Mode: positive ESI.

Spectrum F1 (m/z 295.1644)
86.095[198] <C5H12N+>;91.052[79];129.108[71];132.099[107];136.075[999] <C8H10NO+ loss of C7H13NO3>;147.112[75] <C6H15N2O2+ loss of C9H8O2>;185.167[70];244.131[64];261.105[64];295.166[248] <C15H23N2O4+ precursor>
Interpretation: Tentatively H-Tyr-Ile-OH, CCC(C)C(NC(=O)C(N)Cc1ccc(O)cc1)C(=O)O or a related isomer (C15H22N2O4, [M+H]+). Class: Carboxylic acids and derivatives. RT 2.0 min.
Ranked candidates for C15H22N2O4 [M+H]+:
H-Tyr-Ile-OH, CCC(C)C(NC(=O)C(N)Cc1ccc(O)cc1)C(=O)O (0.15)
H-Tyr-Leu-OH, CC(C)CC(NC(=O)C(N)Cc1ccc(O)cc1)C(=O)O (0.13)
CCCCC(NC(=O)C(N)Cc1ccc(O)cc1)C(=O)O (0.04)
something else (0.68)

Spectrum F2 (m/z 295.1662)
86.097[242] <C5H12N+>;87.097[141];119.047[137];120.081[376] <C8H10N+ loss of C7H13NO4>;129.103[232] <C6H13N2O+ loss of C9H10O3>;136.076[999] <C8H10NO+ loss of C7H13NO3>;166.085[163];260.103[160];278.112[139];295.165[575] <C15H23N2O4+ precursor>
Interpretation: Tentatively H-Tyr-Ile-OH, CCC(C)C(NC(=O)C(N)Cc1ccc(O)cc1)C(=O)O or a related isomer (C15H22N2O4, [M+H]+). Class: Carboxylic acids and derivatives. A better scan would help confirm this. RT 2.0 min.
Ranked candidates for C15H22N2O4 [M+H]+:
H-Tyr-Leu-OH, CC(C)CC(NC(=O)C(N)Cc1ccc(O)cc1)C(=O)O (0.13)
H-Tyr-Ile-OH, CCC(C)C(NC(=O)C(N)Cc1ccc(O)cc1)C(=O)O (0.04)
something else (0.83)

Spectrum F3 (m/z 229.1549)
86.095[327] <C5H12N+ loss of C6H9NO3>;97.968[63];116.071[999] <C5H10NO2+ loss of C6H11NO>;117.072[60];179.127[42];184.114[44];211.109[71];216.030[44];219.054[64];229.156[640] <C11H21N2O3+ precursor>
Interpretation: Tentatively H-Ile-Pro-OH, CCC(C)C(N)C(=O)N1CCCC1C(=O)O or a related isomer (C11H20N2O3, [M+H]+). Class: Carboxylic acids and derivatives. RT 1.3 min.
Ranked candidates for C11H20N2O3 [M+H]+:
H-Ile-Pro-OH, CCC(C)C(N)C(=O)N1CCCC1C(=O)O (0.22)
Leucylproline, CC(C)CC(N)C(=O)N1CCCC1C(=O)O (0.03)
something else (0.75)

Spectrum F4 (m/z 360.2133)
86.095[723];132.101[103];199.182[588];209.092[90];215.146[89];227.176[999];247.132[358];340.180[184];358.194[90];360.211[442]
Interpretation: Tentative composition C16H30N3O6+. RT 2.0 min.

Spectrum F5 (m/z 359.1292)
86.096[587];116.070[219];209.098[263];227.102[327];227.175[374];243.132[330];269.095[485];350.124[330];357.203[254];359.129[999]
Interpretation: By mass alone: 86.096 C5H12N+. Possible markers: 86.096 (leucine or isoleucine immonium). No confident formula. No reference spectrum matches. RT 1.9 min.

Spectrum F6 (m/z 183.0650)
107.048[58] <C7H7O+ loss of C2H4O3>;118.943[53];123.043[327] <C7H7O2+ loss of C2H4O2>;136.926[55];137.059[542];141.956[96];158.121[56];159.968[126];165.024[64];165.055[999] <C9H9O3+ loss of H2O>
Interpretation: Likely formula C9H10O4 ([M+H]+, ion C9H11O4+). A better scan would help confirm this. RT 1.7 min.
Ranked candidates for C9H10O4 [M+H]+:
3,5-Dihydroxyphenylpropionoic acid, O=C(O)CCc1cc(O)cc(O)c1 (0.30)
Dihydrocaffeic acid, O=C(O)CCc1ccc(O)c(O)c1 (0.05)
something else (0.65)

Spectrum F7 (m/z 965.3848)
97.028[211] <C5H5O2+>;143.071[754] <C8H10NNa+•>;145.051[358] <C7H5N4+>;185.080[214] <C8H10N4Na+>;203.091[780];221.104[999];383.156[435];545.209[382];727.238[146];927.343[132]
Interpretation: Tentative composition C38H58N10NaO18+. Another ion of the same compound would help confirm this. RT 2.0 min.

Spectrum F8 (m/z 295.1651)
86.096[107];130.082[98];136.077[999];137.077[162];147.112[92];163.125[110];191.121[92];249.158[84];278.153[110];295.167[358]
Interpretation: Composition C15H23N2O4+; not identified further. RT 2.0 min.

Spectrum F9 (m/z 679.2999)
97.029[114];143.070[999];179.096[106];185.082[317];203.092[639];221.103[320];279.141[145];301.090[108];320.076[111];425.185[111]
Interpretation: Tentative composition C27H51O19+. A better scan would help confirm this. RT 1.8 min.

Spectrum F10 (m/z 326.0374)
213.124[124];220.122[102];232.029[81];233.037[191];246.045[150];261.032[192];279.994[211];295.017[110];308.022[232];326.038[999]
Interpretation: Tentative composition C11H12N5O3S2+. RT 2.0 min.

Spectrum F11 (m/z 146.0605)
112.112[53];118.066[589] <C8H8N+ loss of CO>;122.020[71];127.003[43];129.135[46];146.060[999] <C9H8NO+ precursor>
Interpretation: Tentative composition C9H8NO+. A better scan would help confirm this. RT 1.4 min.

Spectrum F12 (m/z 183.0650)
97.967[96];119.042[63];131.095[56];137.059[649] <C8H9O2+ loss of CH2O2>;138.064[75];139.124[85];159.969[125];165.055[999] <C9H9O3+ loss of H2O>;166.062[59];177.984[103]
Interpretation: Likely formula C9H10O4 ([M+H]+, ion C9H11O4+). A better scan would help confirm this. RT 1.7 min.
Ranked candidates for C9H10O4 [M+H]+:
3,5-Dihydroxyphenylpropionoic acid, O=C(O)CCc1cc(O)cc(O)c1 (0.30)
Dihydrocaffeic acid, O=C(O)CCc1ccc(O)c(O)c1 (0.05)
something else (0.65)

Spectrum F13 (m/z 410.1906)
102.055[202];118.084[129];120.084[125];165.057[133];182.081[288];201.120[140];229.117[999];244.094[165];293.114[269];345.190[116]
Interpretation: By mass alone: 102.055 C4H8NO2+. No confident formula. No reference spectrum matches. RT 2.0 min.

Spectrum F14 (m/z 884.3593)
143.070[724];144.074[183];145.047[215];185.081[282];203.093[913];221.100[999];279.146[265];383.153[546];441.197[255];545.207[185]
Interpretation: By mass alone: 143.070 C7H11O3+. No confident formula. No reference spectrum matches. RT 2.0 min.

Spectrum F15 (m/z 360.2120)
86.096[999] <C5H12N+>;102.092[148] <C5H12NO+>;110.071[134] <C5H8N3+>;199.179[425];200.127[193] <C10H18NO3+ loss of C6H12N2O3>;227.174[508];243.139[139];247.131[395] <C13H17N3O2+•>;358.138[172];360.212[261] <C16H30N3O6+ precursor>
Interpretation: Tentative composition C16H30N3O6+. A better scan would help confirm this. RT 2.0 min.
Ranked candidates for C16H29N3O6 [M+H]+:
Leu-Val-Glu, CC(C)CC(N)C(=O)NC(C(=O)NC(CCC(=O)O)C(=O)O)C(C)C (0.09)
Val-Leu-Glu, CC(C)CC(NC(=O)C(N)C(C)C)C(=O)NC(CCC(=O)O)C(=O)O (0.05)
Ile-Val-Glu, CCC(C)C(N)C(=O)NC(C(=O)NC(CCC(=O)O)C(=O)O)C(C)C (0.04)
something else (0.82)

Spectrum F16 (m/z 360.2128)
86.096[826] <C5H12N+>;199.178[819];227.174[999] <C12H23N2O2+ loss of C4H7NO4>;228.178[180];247.129[443] <C10H19N2O5+ loss of C6H11NO>;300.150[124];325.174[178] <C16H25N2O5+ loss of H2O + NH3>;358.077[127];358.163[131];360.213[427] <C16H30N3O6+ precursor>
Interpretation: Tentative composition C16H30N3O6+. RT 2.0 min.
Ranked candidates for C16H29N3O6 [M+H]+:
Leu-Leu-Asp, CC(C)CC(N)C(=O)NC(CC(C)C)C(=O)NC(CC(=O)O)C(=O)O (0.15)
Ile-Leu-Asp, CCC(C)C(N)C(=O)NC(CC(C)C)C(=O)NC(CC(=O)O)C(=O)O (0.11)
Ile-Ile-Asp, CCC(C)C(N)C(=O)NC(C(=O)NC(CC(=O)O)C(=O)O)C(C)CC (0.10)
Leu-Ile-Asp, CCC(C)C(NC(=O)C(N)CC(C)C)C(=O)NC(CC(=O)O)C(=O)O (0.09)
something else (0.55)

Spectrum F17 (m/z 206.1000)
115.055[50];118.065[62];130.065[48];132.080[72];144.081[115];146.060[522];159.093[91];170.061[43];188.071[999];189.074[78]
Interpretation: By mass alone: 144.081 C10H10N+, 132.080 C9H10N+, 118.065 C8H8N+, 115.055 C9H7+. No confident formula. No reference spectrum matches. RT 1.3 min.

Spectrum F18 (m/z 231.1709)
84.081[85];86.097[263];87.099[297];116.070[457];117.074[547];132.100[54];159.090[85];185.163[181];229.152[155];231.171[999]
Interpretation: Tentative composition C11H23N2O3+. RT 1.9 min.

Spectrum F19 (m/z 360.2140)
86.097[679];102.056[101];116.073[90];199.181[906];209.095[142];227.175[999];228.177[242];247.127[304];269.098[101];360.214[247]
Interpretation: By mass alone: 86.097 C5H12N+. Possible markers: 86.097 (leucine or isoleucine immonium). Ranked ion formulas (unconfirmed): C16H30N3O6+, score 0.20. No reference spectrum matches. RT 2.0 min.

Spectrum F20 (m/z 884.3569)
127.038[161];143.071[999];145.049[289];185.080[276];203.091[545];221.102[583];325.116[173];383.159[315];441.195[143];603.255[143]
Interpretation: By mass alone: 145.049 C6H9O4+. No confident formula. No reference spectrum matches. RT 2.0 min.

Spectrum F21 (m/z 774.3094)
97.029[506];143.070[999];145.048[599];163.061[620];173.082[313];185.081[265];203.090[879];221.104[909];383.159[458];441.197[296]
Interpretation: By mass alone: 173.082 C9H9N4+, 97.029 C5H5O2+. No confident formula. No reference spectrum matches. RT 1.9 min.

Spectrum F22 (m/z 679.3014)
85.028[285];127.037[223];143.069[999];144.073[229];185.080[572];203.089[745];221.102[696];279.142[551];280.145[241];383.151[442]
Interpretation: By mass alone: 85.028 C4H5O2+. No confident formula. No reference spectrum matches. RT 1.9 min.

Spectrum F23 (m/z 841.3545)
143.071[928] <C7H11O3+>;144.072[261];161.081[153] <C7H13O4+>;185.082[278] <C9H13O4+>;203.089[175];221.103[743];243.122[223] <C12H19O5+>;261.133[348] <C12H21O6+>;279.144[999] <C12H23O7+>;383.161[239]
Interpretation: Likely formula C33H60O24 ([M+H]+, ion C33H61O24+). RT 1.9 min.

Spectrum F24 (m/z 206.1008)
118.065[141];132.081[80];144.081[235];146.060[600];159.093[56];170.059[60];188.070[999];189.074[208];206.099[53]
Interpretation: By mass alone: 144.081 C10H10N+, 132.081 C9H10N+, 118.065 C8H8N+. No confident formula. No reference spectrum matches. RT 1.3 min.

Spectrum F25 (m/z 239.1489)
89.059[934] <C4H9O2+ loss of C6H14O4>;133.085[779];151.099[80];177.114[196];193.133[132];195.125[120];210.050[66];220.136[75];226.120[77];239.148[999] <C10H23O6+ precursor>
Interpretation: Likely pentaethylene glycol, OCCOCCOCCOCCOCCO (C10H22O6, [M+H]+). Class: Organooxygen compounds. A better scan would help confirm this. RT 1.8 min.
Ranked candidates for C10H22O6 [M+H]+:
pentaethylene glycol, OCCOCCOCCOCCOCCO (0.86)
something else (0.14)

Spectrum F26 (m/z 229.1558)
86.096[999] <C5H12N+ loss of C6H9NO3>;116.071[450] <C5H10NO2+ loss of C6H11NO>;162.098[78];183.035[118];204.987[92];211.132[104];212.111[104];216.095[118];224.001[104];229.154[807] <C11H21N2O3+ precursor>
Interpretation: Likely formula C11H20N2O3 ([M+H]+, ion C11H21N2O3+). Class: Carboxylic acids and derivatives. A better scan would help confirm this. RT 1.3 min.
Ranked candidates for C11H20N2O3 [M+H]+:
H-Ile-Pro-OH, CCC(C)C(N)C(=O)N1CCCC1C(=O)O (0.15)
Leucylproline, CC(C)CC(N)C(=O)N1CCCC1C(=O)O (0.13)
something else (0.72)

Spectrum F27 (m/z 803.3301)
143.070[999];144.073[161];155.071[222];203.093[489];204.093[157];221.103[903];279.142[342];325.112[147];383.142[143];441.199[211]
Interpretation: By mass alone: 143.070 C7H11O3+. No confident formula. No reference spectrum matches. RT 2.1 min.

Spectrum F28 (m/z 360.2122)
86.096[676] <C5H12N+>;193.073[218] <C10H11NO3+•>;199.179[740];227.175[999] <C12H23N2O2+ loss of C4H7NO4>;228.179[245];247.132[693] <C13H17N3O2+•>;327.030[149];327.695[134];340.185[146];360.211[379] <C16H30N3O6+ precursor>
Interpretation: Tentative composition C16H30N3O6+. RT 2.0 min.
Ranked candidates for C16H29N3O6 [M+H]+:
Leu-Leu-Asp, CC(C)CC(N)C(=O)NC(CC(C)C)C(=O)NC(CC(=O)O)C(=O)O (0.14)
Ile-Leu-Asp, CCC(C)C(N)C(=O)NC(CC(C)C)C(=O)NC(CC(=O)O)C(=O)O (0.10)
Ile-Ile-Asp, CCC(C)C(N)C(=O)NC(C(=O)NC(CC(=O)O)C(=O)O)C(C)CC (0.09)
Leu-Ile-Asp, CCC(C)C(NC(=O)C(N)CC(C)C)C(=O)NC(CC(=O)O)C(=O)O (0.07)
something else (0.60)

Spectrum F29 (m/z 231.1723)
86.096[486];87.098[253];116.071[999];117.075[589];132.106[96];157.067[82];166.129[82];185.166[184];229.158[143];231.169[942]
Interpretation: Losses from the precursor: CH2O2 to 185.166. By mass alone: 116.071 C5H10NO2+. No confident formula. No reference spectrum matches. RT 1.9 min.

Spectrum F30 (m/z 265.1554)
103.055[71];120.080[999] <C8H10N+ loss of C6H11NO3>;121.085[180];155.131[65];175.119[88];181.076[66] <C12H9N2+ loss of C2H12O3>;186.130[95];201.105[55];219.153[59];265.155[311] <C14H21N2O3+ precursor>
Interpretation: Likely formula C14H20N2O3 ([M+H]+, ion C14H21N2O3+). Class: Carboxylic acids and derivatives. RT 2.0 min.
Ranked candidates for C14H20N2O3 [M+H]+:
Phenylalanylvaline, CC(C)C(NC(=O)C(N)Cc1ccccc1)C(=O)O (0.14)
something else (0.86)

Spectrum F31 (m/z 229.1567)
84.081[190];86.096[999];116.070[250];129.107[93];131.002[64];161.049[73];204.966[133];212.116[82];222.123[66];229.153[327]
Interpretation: No confident formula. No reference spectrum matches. RT 1.3 min.

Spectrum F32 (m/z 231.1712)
86.095[447] <C5H12N+ loss of C6H11NO3>;87.098[185];116.070[999] <C5H10NO2+ loss of C6H13NO>;117.073[390];128.067[63];132.103[133];142.122[91] <C8H16NO+ loss of C3H7NO2>;169.136[75];229.157[83];231.171[831] <C11H23N2O3+ precursor>
Interpretation: Likely formula C11H22N2O3 ([M+H]+, ion C11H23N2O3+). Class: Carboxylic acids and derivatives. A better scan would help confirm this. RT 1.9 min.

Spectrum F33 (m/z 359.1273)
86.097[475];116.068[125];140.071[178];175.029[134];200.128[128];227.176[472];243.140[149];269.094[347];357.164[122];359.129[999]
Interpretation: By mass alone: 140.071 C7H10NO2+. No confident formula. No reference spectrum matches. RT 1.9 min.

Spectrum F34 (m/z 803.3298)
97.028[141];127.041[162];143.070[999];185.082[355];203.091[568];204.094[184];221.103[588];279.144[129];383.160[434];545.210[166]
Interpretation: By mass alone: 143.070 C7H11O3+. No confident formula. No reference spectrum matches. RT 2.0 min.

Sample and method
Organism: Homo sapiens
MS platform: maXis
Preparation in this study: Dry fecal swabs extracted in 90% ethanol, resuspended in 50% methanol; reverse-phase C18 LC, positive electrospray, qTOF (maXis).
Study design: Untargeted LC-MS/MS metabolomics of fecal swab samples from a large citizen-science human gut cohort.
Material: feces
Extract: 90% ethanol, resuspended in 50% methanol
Dataset: AmericanGut3K dataset
